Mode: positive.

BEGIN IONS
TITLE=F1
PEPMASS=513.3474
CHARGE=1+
401.224 183 C24H34O3P+ (C8H16 lost)
457.286 999 C28H42O3P+ (C4H8 lost)
513.348 122 precursor
END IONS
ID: Ion formula probably C32H50O3P+. Eluted at 1759 s.
Structure candidates for C32H49O3P [M+H]+, most likely first: CC(C)COp1oc2c(C(C)(C)C)cc(C(C)(C)C)cc2c2cc(C(C)(C)C)cc(C(C)(C)C)c2o1 (0.12) | CCCCOp1oc2c(C(C)(C)C)cc(C(C)(C)C)cc2c2cc(C(C)(C)C)cc(C(C)(C)C)c2o1 (in silico) (0.08) | CC(C)COp1oc2c(CC(C)C)cc(CC(C)C)cc2c2cc(CC(C)C)cc(CC(C)C)c2o1 (0.04) | other (0.76)

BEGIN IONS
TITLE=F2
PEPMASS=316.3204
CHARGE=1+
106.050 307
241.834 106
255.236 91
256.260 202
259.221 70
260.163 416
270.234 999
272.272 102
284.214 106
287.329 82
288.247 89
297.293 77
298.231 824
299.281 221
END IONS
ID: Ion formula probably C19H42NO2+. Much of the strong signal is not assigned to this ion. Eluted at 1860 s.

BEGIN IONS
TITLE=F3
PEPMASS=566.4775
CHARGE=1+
295.190 87 C17H27O4+
298.310 158 C19H40NO+
316.321 19 C19H42NO2+
338.233 59 C19H32NO4+
356.243 71 C19H34NO5+
548.467 353 C34H62NO4+ (H2O lost)
566.478 999 precursor
END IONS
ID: Ion formula probably C34H64NO5+. This scan alone may not settle the call. Eluted at 1790 s.

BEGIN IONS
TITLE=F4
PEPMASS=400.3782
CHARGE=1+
129.091 429 C7H13O2+
298.310 336 C19H40NO+ (C5H10O2 lost)
311.294 51 C20H39O2+ (C4H11NO lost)
400.378 999 precursor
END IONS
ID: Ion formula probably C24H50NO3+. Eluted at 1812 s.

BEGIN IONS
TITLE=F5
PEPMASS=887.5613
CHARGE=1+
282.967 562
341.249 55 C23H33O2+
343.340 40
605.571 237
627.556 999 C38H75O6+
645.557 53 C38H78O5P+
869.587 74
END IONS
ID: Tentatively the lipid PI 38:4 (C47H83O13P, [M+H]+). This scan alone may not settle the call. Eluted at 1852 s.

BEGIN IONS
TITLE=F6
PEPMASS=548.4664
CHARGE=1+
210.135 57
219.136 213
270.243 999 C16H32NO2+
270.845 56
305.198 109 C18H27NO3+•
492.376 140
530.455 139 C34H60NO3+ (H2O lost)
531.494 87
END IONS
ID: Ion formula probably C34H62NO4+. Eluted at 1829 s.

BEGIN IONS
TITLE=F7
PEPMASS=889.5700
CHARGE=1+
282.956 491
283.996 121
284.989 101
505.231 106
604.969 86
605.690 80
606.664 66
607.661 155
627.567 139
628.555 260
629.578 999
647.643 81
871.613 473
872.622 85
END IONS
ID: Ion formula probably C45H85NaO13P+. What was isolated is the M+2 isotope of that ion. Eluted at 1780 s.

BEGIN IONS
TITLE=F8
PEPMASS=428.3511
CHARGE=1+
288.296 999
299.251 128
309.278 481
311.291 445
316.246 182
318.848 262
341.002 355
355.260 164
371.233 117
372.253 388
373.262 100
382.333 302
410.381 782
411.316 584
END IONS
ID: Ion formula probably C28H46NO2+. Much of the strong signal is not assigned to this ion. Eluted at 1794 s.

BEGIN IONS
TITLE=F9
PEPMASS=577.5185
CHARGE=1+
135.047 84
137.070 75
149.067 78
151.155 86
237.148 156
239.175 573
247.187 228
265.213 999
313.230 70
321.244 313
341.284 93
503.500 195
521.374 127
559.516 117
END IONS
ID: Composition C37H69O4+; not identified further. This scan alone may not settle the call. Eluted at 1861 s.

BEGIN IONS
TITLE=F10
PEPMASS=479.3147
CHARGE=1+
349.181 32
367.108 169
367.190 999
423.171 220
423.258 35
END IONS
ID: Ranked ion formulas (unconfirmed): C31H43O4+ (39% of fragment height). Eluted at 1867 s.

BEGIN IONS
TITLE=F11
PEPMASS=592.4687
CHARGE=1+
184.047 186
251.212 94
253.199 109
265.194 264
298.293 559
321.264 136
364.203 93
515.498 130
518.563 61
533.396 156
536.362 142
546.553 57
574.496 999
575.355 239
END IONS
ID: Composition C32H67NO6P+; not identified further. This scan alone may not settle the call. Eluted at 1826 s.

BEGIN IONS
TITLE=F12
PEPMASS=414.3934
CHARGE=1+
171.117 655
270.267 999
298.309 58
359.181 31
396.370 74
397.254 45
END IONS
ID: Composition C25H52NO3+; not identified further. This scan alone may not settle the call. Much of the strong signal is not assigned to this ion. Eluted at 1854 s.

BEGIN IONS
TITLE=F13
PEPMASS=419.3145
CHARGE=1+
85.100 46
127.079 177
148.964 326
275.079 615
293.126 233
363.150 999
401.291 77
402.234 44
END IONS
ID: Composition C26H43O4+; not identified further. This scan alone may not settle the call. Much of the strong signal is not assigned to this ion. Eluted at 1820 s.

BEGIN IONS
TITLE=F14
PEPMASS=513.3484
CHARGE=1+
401.224 331 C24H34O3P+ (C8H16 lost)
457.286 999 C28H42O3P+ (C4H8 lost)
513.348 901 precursor
END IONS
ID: Ion formula probably C32H50O3P+. Eluted at 1827 s.
Structure candidates for C32H49O3P [M+H]+, most likely first: CC(C)COp1oc2c(C(C)(C)C)cc(C(C)(C)C)cc2c2cc(C(C)(C)C)cc(C(C)(C)C)c2o1 (0.12) | CCCCOp1oc2c(C(C)(C)C)cc(C(C)(C)C)cc2c2cc(C(C)(C)C)cc(C(C)(C)C)c2o1 (in silico) (0.08) | CC(C)COp1oc2c(CC(C)C)cc(CC(C)C)cc2c2cc(CC(C)C)cc(CC(C)C)c2o1 (0.04) | other (0.76)

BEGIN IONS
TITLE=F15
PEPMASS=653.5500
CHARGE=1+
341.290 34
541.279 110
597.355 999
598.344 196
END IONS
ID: Ion formula probably C41H74NaO4+. This ion alone may not settle the call. Much of the strong signal is not assigned to this ion. Eluted at 1810 s.

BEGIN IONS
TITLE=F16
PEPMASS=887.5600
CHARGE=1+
282.970 737 C3H8O13P+
341.266 38
603.407 34
605.582 327
627.570 999 C42H75O3+
645.561 47 C45H73O2+
869.680 87
END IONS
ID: Tentatively the lipid PI 38:4 (C47H83O13P, [M+H]+). This scan alone may not settle the call. Eluted at 1789 s.

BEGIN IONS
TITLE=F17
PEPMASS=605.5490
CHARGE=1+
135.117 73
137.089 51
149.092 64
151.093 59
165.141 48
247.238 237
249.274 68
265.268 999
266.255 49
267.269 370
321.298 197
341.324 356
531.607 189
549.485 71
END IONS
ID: Ion formula probably C39H73O4+. Much of the strong signal is not assigned to this ion. Eluted at 1819 s.

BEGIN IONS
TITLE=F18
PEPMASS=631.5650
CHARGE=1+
93.070 180 C7H9+
95.086 999 C7H11+
97.101 385 C7H13+
107.085 165 C8H11+
109.101 642 C8H13+
111.117 188 C8H15+
121.101 336 C9H13+
123.117 381 C9H15+
135.117 232 C10H15+
137.132 145 C10H17+
149.132 125 C11H17+
161.132 107 C12H17+
341.305 565 C21H41O3+
631.565 980 precursor
END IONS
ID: C41H75O4+; most likely C41H76O5 as [M+H-H2O]+. No structure assigned. Class: Glycerolipids. Eluted at 1824 s.

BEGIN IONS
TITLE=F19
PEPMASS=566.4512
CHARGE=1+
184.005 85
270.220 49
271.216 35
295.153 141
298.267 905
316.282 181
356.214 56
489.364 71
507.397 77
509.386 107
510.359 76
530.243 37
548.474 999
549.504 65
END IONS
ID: Composition C30H65NO6P+; not identified further. This scan alone may not settle the call. Eluted at 1864 s.

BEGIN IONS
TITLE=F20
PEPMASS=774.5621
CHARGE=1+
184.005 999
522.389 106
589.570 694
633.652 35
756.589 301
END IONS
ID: Ion formula probably C42H81NO9P+. This scan alone may not settle the call. Much of the strong signal is not assigned to this ion. Eluted at 1785 s.

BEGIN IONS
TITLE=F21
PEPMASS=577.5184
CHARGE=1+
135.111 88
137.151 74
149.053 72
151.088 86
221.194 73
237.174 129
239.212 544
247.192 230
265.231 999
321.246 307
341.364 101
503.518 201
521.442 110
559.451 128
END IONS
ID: Composition C37H69O4+; not identified further. This scan alone may not settle the call. Much of the strong signal is not assigned to this ion. Eluted at 1798 s.

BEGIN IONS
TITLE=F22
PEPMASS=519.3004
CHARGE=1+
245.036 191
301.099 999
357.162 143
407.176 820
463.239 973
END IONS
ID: Mass differences fit C4H8 to 463.239. Ranked ion formulas (unconfirmed): C33H44O3P+ (100% of fragment height). Eluted at 1761 s.

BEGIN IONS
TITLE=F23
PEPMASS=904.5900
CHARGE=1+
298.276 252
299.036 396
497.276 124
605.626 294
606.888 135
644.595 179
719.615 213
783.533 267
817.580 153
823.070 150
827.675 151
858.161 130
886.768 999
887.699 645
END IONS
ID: Ion formula probably C47H87NO13P+. Much of the strong signal is not assigned to this ion. Eluted at 1850 s.

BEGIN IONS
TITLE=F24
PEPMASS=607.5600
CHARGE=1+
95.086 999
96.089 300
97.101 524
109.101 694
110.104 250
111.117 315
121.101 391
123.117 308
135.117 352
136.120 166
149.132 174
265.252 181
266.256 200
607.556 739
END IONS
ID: Fragments with one fitting formula: 149.132 C11H17+, 135.117 C10H15+, 123.117 C9H15+, 121.101 C9H13+, 111.117 C8H15+, 109.101 C8H13+, 97.101 C7H13+, 95.086 C7H11+. Eluted at 1774 s.

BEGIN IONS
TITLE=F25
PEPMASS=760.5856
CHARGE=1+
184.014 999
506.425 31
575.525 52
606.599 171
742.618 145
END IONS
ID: Ion formula probably C42H83NO8P+. This scan alone may not settle the call. Eluted at 1812 s.

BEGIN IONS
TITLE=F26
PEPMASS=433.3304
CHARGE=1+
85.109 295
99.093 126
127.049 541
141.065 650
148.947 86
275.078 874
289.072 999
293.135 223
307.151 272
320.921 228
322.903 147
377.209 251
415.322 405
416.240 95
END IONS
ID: Ion formula probably C27H45O4+. Much of the strong signal is not assigned to this ion. Eluted at 1816 s.

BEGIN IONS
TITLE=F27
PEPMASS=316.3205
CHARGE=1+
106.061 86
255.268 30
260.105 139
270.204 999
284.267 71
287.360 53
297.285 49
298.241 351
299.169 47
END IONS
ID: Ion formula probably C19H42NO2+. Much of the strong signal is not assigned to this ion. Eluted at 1796 s.

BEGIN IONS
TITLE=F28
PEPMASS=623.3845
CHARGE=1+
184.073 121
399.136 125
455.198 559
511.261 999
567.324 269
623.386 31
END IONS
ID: Mass differences fit C4H8 to 567.324. Ranked ion formulas (unconfirmed): C38H56O5P+ (97% of fragment height). Eluted at 1776 s.

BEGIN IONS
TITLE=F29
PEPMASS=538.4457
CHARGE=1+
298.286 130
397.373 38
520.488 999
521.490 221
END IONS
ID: Ion formula probably C32H60NO5+. This scan alone may not settle the call. Much of the strong signal is not assigned to this ion. Eluted at 1795 s.

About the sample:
Sample origin: Homo sapiens
Acquired on: LTQ Orbitrap Velos
Preparation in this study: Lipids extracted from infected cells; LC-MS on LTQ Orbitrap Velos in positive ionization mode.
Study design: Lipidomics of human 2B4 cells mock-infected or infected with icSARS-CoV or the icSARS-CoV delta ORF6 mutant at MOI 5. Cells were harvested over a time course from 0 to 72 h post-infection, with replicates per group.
Strain: 2B4
Method: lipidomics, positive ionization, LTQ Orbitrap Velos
Treatment: icSARS-CoV infection
Time: 72 h post-infection
Material: cells
Dose: MOI 5
Dataset: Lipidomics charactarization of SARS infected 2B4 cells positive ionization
